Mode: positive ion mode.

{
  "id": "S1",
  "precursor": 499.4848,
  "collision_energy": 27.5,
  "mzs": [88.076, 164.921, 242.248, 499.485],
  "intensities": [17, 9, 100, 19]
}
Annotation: Formula candidates: C30H63N2O3+ (score 0.84, explains 60%). If right, neutral C30H62N2O3, [M+H]+. If C30H63N2O3+: fragment formulas: 242.248 C15H32NO+, 88.076 C4H10NO+. Retention 4.8 min.

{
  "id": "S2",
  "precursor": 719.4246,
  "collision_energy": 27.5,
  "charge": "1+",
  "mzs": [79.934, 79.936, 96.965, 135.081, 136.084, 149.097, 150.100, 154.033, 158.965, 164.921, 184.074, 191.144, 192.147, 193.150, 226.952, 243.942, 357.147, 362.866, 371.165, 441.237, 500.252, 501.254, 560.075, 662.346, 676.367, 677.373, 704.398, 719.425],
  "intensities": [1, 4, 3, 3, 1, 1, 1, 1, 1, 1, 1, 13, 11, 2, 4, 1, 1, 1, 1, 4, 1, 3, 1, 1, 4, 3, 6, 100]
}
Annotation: Likely Antioxidant 697, CC(C)(C)c1cc(CCC(=O)OCCNC(=O)C(=O)NCCOC(=O)CCc2cc(C(C)(C)C)c(O)c(C(C)(C)C)c2)cc(C(C)(C)C)c1O (C40H60N2O8, [M+Na]+). Class: Carboxylic acids and derivatives. This ion alone may not settle the call. Retention 4.8 min.
Assigned peaks: 719.425: precursor | 441.237: C23H34N2NaO5+ | 371.165: C25H23O3+ | 357.147: C22H22NaO3+ | 191.144: C13H19O+ | 184.074: C10H11NNaO+ | 149.097: C10H13O+ | 135.081: C9H11O+

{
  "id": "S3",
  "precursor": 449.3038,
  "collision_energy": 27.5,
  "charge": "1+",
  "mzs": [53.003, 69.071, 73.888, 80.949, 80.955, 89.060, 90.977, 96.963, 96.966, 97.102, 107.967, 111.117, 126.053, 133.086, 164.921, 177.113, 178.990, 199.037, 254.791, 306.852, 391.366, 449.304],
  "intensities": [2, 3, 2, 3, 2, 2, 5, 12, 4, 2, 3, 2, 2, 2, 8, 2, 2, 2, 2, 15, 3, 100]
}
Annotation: Small ions: 133.086 C6H13O3+, 111.117 C8H15+, 97.102 C7H13+, 89.060 C4H9O2+. Retention 4.9 min.

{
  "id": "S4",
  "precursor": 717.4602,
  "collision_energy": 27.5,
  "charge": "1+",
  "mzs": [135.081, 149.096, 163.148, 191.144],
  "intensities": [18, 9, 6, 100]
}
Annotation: Likely Antioxidant TH-1790, Cc1cc(C(C)(C)C)c(O)c(C)c1Cn1c(=O)n(Cc2c(C)cc(C(C)(C)C)c(O)c2C)c(=O)n(Cc2c(C)cc(C(C)(C)C)c(O)c2C)c1=O (C42H57N3O6, [M+NH4]+). Retention 4.9 min.
Assigned peaks: 191.144: C13H19O+ | 163.148: C12H19+ | 149.096: C10H13O+ | 135.081: C9H11O+
Possible structures for C42H57N3O6 [M+NH4]+ (probability): Antioxidant TH-1790, Cc1cc(C(C)(C)C)c(O)c(C)c1Cn1c(=O)n(Cc2c(C)cc(C(C)(C)C)c(O)c2C)c(=O)n(Cc2c(C)cc(C(C)(C)C)c(O)c2C)c1=O, p=0.82 | something else, p=0.18

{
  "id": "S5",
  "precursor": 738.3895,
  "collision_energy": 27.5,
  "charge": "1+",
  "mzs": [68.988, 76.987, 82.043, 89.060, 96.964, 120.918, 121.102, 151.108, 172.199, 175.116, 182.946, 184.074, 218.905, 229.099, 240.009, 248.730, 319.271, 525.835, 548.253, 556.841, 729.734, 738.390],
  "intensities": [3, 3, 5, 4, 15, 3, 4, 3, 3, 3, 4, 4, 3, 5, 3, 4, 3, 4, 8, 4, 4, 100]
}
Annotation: Tentative composition C42H57KN3O6+. This ion alone may not settle the call. Retention 4.9 min.

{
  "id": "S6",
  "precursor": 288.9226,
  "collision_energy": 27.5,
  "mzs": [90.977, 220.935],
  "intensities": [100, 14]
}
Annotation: Reads as inorganic or metal-containing ion. Retention 4.9 min.

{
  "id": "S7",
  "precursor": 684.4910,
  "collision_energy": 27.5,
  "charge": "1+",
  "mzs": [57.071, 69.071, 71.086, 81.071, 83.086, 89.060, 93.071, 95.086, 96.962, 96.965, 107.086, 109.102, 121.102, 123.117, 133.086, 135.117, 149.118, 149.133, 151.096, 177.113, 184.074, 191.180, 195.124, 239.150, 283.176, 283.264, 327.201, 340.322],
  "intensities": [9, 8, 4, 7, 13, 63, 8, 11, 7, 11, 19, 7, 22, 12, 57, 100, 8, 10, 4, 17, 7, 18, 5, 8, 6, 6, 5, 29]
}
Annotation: Tentative composition C34H70NO12+. Retention 4.9 min.
Assigned peaks: 340.322: C21H42NO2+ | 283.264: C18H35O2+ | 283.176: C12H27O7+ | 239.150: C10H23O6+ | 195.124: C8H19O5+ | 191.180: C14H23+ | 177.113: C8H17O4+ | 151.096: C6H15O4+ | 149.133: C11H17+ | 149.118: C7H17O3+ | 135.117: C10H15+ | 133.086: C6H13O3+ | 123.117: C9H15+ | 121.102: C9H13+ | 109.102: C8H13+ | 107.086: C8H11+ | 95.086: C7H11+ | 93.071: C7H9+ | 89.060: C4H9O2+ | 83.086: C6H11+ | 81.071: C6H9+ | 71.086: C5H11+ | 69.071: C5H9+ | 57.071: C4H9+

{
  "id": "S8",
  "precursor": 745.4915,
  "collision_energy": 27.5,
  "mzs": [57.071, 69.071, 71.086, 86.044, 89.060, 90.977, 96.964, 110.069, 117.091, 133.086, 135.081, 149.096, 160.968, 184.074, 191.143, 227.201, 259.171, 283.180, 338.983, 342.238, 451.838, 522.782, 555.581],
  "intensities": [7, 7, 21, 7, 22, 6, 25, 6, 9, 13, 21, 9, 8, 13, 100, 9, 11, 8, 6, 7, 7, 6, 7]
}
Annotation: Small ions: 149.096 C10H13O+, 135.081 C9H11O+, 133.086 C6H13O3+, 117.091 C6H13O2+, 89.060 C4H9O2+. Commonly read as 89.060 (polyethylene glycol unit), though other structures fit. Retention 4.9 min.

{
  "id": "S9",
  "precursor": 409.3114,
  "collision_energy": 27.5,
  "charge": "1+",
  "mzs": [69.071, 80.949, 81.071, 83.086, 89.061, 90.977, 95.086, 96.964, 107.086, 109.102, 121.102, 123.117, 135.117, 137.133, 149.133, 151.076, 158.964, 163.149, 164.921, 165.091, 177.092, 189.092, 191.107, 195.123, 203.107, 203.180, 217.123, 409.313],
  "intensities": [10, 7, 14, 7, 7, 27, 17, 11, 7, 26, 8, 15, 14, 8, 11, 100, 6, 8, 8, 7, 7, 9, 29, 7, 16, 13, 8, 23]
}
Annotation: Tentative composition C28H41O2+. Class: Prenol lipids. Retention 4.9 min.
Assigned peaks: 409.313: precursor | 217.123: C14H17O2+ | 203.180: C15H23+ | 203.107: C13H15O2+ | 191.107: C12H15O2+ | 189.092: C12H13O2+ | 177.092: C11H13O2+ | 165.091: C10H13O2+ | 163.149: C12H19+ | 151.076: C9H11O2+ | 149.133: C11H17+ | 137.133: C10H17+ | 135.117: C10H15+ | 123.117: C9H15+ | 121.102: C9H13+ | 109.102: C8H13+ | 107.086: C8H11+ | 95.086: C7H11+ | 83.086: C6H11+ | 81.071: C6H9+ | 69.071: C5H9+

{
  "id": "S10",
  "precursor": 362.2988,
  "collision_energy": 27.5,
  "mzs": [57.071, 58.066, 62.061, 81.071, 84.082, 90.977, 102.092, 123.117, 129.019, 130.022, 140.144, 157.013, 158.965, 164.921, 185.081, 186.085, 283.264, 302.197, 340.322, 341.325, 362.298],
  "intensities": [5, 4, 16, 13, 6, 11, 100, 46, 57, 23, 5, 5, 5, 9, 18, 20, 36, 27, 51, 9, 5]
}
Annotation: Reads as multiply charged ion. This ion alone may not settle the call. Retention 4.9 min.

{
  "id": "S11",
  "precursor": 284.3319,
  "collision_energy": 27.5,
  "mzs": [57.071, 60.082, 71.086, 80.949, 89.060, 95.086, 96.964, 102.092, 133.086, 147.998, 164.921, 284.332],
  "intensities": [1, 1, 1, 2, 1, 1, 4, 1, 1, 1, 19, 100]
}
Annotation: Tentative composition C19H42N+. This spectrum alone may not be enough to confirm it. The spectrum may be mixed. Retention 4.9 min.

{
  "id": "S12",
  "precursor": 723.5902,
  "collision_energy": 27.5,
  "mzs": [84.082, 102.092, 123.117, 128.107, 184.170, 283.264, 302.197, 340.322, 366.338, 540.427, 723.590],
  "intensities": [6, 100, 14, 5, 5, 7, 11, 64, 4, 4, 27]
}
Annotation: C42H79N2O7+; most likely C42H78N2O7 as [M+H]+. No structure assigned. Retention 4.9 min.
Assigned peaks: 723.590: precursor | 540.427: C31H58NO6+ | 366.338: C23H44NO2+ | 340.322: C21H42NO2+ | 302.197: C15H28NO5+ | 283.264: C18H35O2+ | 184.170: C11H22NO+ | 128.107: C7H14NO+ | 123.117: C9H15+ | 102.092: C5H12NO+ | 84.082: C5H10N+
Possible structures for C42H78N2O7 [M+H]+ (probability): CCCCCCCCCCCCCCCC(=O)OCCN1C(C)(C)CC(OC(=O)CCC(=O)OC2CC(C)(C)N(CCO)C(C)(C)C2)CC1(C)C (in silico), p=0.19 | something else, p=0.81

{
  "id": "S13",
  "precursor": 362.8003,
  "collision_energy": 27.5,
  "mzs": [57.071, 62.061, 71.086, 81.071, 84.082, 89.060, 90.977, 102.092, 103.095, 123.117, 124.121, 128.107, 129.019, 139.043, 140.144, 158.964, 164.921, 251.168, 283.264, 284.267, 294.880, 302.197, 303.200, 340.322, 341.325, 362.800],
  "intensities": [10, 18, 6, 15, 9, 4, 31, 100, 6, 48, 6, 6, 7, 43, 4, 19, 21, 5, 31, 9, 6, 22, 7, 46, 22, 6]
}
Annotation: Small ions: 129.019 C5H5O4+, 128.107 C7H14NO+, 123.117 C9H15+, 102.092 C5H12NO+, 84.082 C5H10N+, 81.071 C6H9+. The spectrum may be mixed. Retention 4.9 min.

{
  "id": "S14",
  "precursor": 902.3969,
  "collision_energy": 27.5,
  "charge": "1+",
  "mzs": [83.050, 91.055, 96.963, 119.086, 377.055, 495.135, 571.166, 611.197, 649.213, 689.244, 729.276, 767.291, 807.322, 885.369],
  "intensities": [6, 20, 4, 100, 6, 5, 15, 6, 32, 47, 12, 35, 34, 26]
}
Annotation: Tentative composition C53H62NO8P2+. This ion alone may not settle the call. Retention 5.0 min.
Assigned peaks: 885.369: C53H59O8P2+ (loss of NH3) | 807.322: C47H53O8P2+ (loss of C6H9N) | 767.291: C44H49O8P2+ | 729.276: C41H47O8P2+ | 689.244: C38H43O8P2+ | 649.213: C35H39O8P2+ | 571.166: C29H33O8P2+ | 495.135: C23H29O8P2+ | 377.055: C14H19O8P2+ | 119.086: C9H11+ | 91.055: C7H7+ | 83.050: C5H7O+

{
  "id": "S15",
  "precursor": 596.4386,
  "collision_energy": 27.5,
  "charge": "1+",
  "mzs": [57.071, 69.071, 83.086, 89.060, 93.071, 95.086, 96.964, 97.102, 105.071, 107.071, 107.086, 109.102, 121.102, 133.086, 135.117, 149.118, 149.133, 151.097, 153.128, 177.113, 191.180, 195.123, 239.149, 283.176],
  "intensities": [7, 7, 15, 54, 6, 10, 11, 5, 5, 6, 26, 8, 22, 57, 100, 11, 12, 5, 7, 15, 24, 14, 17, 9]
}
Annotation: Tentative composition C30H62NO10+. Retention 5.0 min.
Assigned peaks: 283.176: C12H27O7+ | 239.149: C10H23O6+ | 195.123: C8H19O5+ | 191.180: C14H23+ | 177.113: C8H17O4+ | 153.128: C10H17O+ | 151.097: C6H15O4+ | 149.133: C11H17+ | 149.118: C7H17O3+ | 135.117: C10H15+ | 133.086: C6H13O3+ | 121.102: C9H13+ | 109.102: C8H13+ | 107.086: C8H11+ | 107.071: C4H11O3+ | 105.071: C8H9+ | 97.102: C7H13+ | 95.086: C7H11+ | 93.071: C7H9+ | 89.060: C4H9O2+ | 83.086: C6H11+ | 69.071: C5H9+ | 57.071: C4H9+

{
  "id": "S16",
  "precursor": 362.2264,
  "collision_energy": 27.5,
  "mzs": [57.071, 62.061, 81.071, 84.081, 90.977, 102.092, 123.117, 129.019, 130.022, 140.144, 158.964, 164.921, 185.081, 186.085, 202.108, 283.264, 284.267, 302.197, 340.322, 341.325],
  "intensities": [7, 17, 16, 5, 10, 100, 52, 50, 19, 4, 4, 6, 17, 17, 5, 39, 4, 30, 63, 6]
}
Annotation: Composition C18H33O7+; not identified further. The selected precursor is its M+1 isotope peak. The spectrum may be mixed. Retention 5.0 min.

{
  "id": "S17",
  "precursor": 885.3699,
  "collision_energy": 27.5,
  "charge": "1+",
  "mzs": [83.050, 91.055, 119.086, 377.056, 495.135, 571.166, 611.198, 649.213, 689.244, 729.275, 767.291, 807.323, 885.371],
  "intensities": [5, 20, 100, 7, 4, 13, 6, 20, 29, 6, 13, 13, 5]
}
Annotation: [M+H]+ of C53H58O8P2; best candidate, uncertain: CC(C)(c1ccccc1)c1ccc(OP2(=O)OCC3(CO2)COP(=O)(Oc2ccc(C(C)(C)c4ccccc4)cc2C(C)(C)c2ccccc2)OC3)c(C(C)(C)c2ccccc2)c1. Retention 5.0 min.
Assigned peaks: 885.371: precursor | 807.323: C47H53O8P2+ (loss of C6H6) | 767.291: C44H49O8P2+ | 729.275: C41H47O8P2+ | 689.244: C38H43O8P2+ | 649.213: C35H39O8P2+ | 611.198: C32H37O8P2+ | 571.166: C29H33O8P2+ | 495.135: C23H29O8P2+ | 377.056: C14H19O8P2+ | 119.086: C9H11+ | 91.055: C7H7+ | 83.050: C5H7O+
Possible structures for C53H58O8P2 [M+H]+ (probability): CC(C)(c1ccccc1)c1ccc(OP2(=O)OCC3(CO2)COP(=O)(Oc2ccc(C(C)(C)c4ccccc4)cc2C(C)(C)c2ccccc2)OC3)c(C(C)(C)c2ccccc2)c1, p=0.57 | something else, p=0.43

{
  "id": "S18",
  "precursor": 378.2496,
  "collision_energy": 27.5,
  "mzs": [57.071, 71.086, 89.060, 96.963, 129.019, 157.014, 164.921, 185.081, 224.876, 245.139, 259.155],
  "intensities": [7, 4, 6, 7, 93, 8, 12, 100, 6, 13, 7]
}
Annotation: Likely Tributyl citrate, CCCCOC(=O)CC(O)(CC(=O)OCCCC)C(=O)OCCCC (C18H32O7, [M+NH4]+). Class: Carboxylic acids and derivatives. Retention 5.0 min.
Assigned peaks: 259.155: C13H23O5+ | 245.139: C12H21O5+ | 185.081: C9H13O4+ | 157.014: C6H5O5+ | 129.019: C5H5O4+ | 89.060: C4H9O2+ | 71.086: C5H11+ | 57.071: C4H9+
Possible structures for C18H32O7 [M+NH4]+ (probability): Tributyl citrate, CCCCOC(=O)CC(O)(CC(=O)OCCCC)C(=O)OCCCC, p=0.72 | tris(2-methylpropyl) 2-hydroxypropane-1,2,3-tricarboxylate, CC(C)COC(=O)CC(O)(CC(=O)OCC(C)C)C(=O)OCC(C)C, p=0.05 | dibutyl 2-(1-butylperoxyethenyl)-2-hydroxybutanedioate, C=C(OOCCCC)C(O)(CC(=O)OCCCC)C(=O)OCCCC, p=0.03 | something else, p=0.20

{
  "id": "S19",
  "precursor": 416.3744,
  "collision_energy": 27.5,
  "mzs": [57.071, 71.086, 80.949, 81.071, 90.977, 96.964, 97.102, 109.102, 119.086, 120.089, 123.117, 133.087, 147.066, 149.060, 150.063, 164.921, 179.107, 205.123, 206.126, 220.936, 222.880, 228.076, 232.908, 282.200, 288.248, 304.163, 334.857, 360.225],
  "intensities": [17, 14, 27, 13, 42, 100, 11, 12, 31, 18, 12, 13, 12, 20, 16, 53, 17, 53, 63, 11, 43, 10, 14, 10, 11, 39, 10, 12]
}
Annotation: C24H50NO4+; most likely C24H46O4 as [M+NH4]+. No structure assigned. Some main peaks are unassigned, so the spectrum may be mixed. Retention 5.0 min.

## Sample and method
Sample origin: Homo sapiens
Mass spectrometer: Thermo Q Exactive Orbitrap
Study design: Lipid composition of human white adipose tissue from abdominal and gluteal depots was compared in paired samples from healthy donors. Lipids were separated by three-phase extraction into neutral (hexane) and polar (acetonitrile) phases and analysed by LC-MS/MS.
Extract: acetonitrile phase (polar lipids)
Material: adipose tissue
Clinical group: healthy
Sample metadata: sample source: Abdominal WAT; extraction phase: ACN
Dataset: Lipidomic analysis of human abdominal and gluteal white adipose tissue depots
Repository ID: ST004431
